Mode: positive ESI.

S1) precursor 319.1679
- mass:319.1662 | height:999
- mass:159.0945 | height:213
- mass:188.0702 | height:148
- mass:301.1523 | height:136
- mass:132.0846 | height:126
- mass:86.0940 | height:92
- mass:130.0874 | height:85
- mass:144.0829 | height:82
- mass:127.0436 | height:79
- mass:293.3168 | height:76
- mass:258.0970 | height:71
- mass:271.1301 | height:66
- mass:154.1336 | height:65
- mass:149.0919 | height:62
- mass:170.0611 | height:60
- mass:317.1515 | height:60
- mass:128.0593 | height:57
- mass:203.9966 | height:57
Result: Tentative composition C17H23N2O4+. A better scan would help confirm this. Retention time: 2.8 min.

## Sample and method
Sample origin: Mus musculus
Acquired on: maXis
Preparation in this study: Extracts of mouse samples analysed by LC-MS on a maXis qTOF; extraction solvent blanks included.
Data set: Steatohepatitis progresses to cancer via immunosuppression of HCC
Keywords: HCC, NAFLD, NASH
